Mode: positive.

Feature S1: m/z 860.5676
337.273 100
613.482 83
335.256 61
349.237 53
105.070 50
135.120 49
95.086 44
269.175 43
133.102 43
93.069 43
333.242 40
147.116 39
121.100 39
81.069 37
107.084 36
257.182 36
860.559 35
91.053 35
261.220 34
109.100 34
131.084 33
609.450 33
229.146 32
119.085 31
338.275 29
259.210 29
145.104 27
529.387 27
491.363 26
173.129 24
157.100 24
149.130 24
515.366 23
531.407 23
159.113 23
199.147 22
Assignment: By mass alone: 107.084 C8H11+, 105.070 C8H9+, 95.086 C7H11+, 93.069 C7H9+, 81.069 C6H9+. Eluted at 639 s.

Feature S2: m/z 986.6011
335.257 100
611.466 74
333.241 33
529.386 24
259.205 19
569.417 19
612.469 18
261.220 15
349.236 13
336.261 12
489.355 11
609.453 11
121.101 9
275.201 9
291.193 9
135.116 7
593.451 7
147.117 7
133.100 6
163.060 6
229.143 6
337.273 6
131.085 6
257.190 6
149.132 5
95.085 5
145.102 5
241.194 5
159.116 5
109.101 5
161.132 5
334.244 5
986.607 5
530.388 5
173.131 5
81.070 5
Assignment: By mass alone: 159.116 C12H15+, 131.085 C10H11+, 109.101 C8H13+, 95.085 C7H11+. Eluted at 638 s.

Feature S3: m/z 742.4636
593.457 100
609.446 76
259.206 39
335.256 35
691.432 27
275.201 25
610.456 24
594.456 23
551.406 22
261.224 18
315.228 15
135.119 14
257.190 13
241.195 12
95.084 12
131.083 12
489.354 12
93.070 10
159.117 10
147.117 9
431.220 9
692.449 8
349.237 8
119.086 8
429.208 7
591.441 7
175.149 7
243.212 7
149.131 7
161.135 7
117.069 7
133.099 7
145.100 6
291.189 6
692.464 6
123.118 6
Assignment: By mass alone: 145.100 C11H13+, 117.069 C9H9+, 95.084 C7H11+. Eluted at 639 s.

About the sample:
Organism: Euphorbia lagascae
MS platform: maXis
Extract: ethyl acetate then acetonitrile
Method: LC-MS/MS reverse phase C18, ESI positive, qTOF maXis II
Setting: botanical garden greenhouse
Material: whole plant, pooled specimens
Data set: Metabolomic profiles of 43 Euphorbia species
Keywords: Euphorbia, LC-MS
